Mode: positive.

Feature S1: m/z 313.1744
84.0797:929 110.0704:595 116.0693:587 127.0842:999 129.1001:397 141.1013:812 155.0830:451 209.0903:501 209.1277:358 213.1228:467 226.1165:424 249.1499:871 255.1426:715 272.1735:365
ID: By mass alone: 110.0704 C5H8N3+. Possible markers: 110.0704 (histidine immonium). Retention time: 1.0 min.

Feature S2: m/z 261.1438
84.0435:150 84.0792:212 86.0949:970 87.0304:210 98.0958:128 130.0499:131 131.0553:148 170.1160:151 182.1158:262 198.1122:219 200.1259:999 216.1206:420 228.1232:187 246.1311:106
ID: Ion formula C11H21N2O5+; adduct and structure open. This scan alone may not settle the call. Some main peaks are unassigned, so the spectrum may be mixed. Retention time: 0.9 min.

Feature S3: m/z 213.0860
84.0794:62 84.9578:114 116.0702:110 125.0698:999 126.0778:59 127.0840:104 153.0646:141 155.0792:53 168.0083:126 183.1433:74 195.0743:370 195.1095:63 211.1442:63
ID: Ion formula C9H13N2O4+; adduct and structure open. This scan alone may not settle the call. Retention time: 1.0 min.

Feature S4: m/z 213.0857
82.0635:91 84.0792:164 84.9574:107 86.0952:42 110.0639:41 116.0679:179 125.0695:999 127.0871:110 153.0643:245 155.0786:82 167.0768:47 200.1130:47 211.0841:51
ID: Tentative composition C9H13N2O4+. This scan alone may not settle the call. Retention time: 1.0 min.

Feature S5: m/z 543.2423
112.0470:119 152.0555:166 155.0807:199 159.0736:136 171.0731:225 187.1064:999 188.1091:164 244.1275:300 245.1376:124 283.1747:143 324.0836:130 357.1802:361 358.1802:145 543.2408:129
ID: Likely formula C22H34N6O10 ([M+H]+, ion C22H35N6O10+). This scan alone may not settle the call. Retention time: 1.0 min.
Annotated peaks: 152.0555 C4H10NO5+; 155.0807 C7H11N2O2+; 244.1275 C8H16N6O3+•; 245.1376 C12H21O5+; 283.1747 C12H27O7+; 324.0836 C13H14N3O7+; 357.1802 C20H25N2O4+; 543.2408 precursor

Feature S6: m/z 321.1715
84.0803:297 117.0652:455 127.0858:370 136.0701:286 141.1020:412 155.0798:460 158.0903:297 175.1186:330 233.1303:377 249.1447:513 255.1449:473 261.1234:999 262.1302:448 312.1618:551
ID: By mass alone: 117.0652 C4H9N2O2+, 84.0803 C5H10N+. Possible markers: 84.0803 (lysine or pipecolate immonium). Retention time: 1.0 min.

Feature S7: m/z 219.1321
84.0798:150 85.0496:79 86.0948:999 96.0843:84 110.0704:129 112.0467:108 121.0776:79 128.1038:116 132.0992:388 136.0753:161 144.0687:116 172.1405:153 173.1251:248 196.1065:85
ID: By mass alone: 110.0704 C5H8N3+. Retention time: 1.1 min.

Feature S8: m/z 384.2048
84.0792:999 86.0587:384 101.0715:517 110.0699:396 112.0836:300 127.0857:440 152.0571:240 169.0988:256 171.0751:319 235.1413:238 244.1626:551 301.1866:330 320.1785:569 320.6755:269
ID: By mass alone: 101.0715 C4H9N2O+. Retention time: 1.0 min.

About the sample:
Mass spectrometer: maXis
Study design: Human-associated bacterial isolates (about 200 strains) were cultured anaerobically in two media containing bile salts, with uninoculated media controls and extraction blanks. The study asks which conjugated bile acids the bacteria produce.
Strain: Gardnerella vaginalis UPII 315_A
Method: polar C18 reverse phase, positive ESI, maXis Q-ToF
Medium: fecal culture medium with bile salts
Run type: medium control
Time: 72 h anaerobic incubation
Extract: methanol
Project: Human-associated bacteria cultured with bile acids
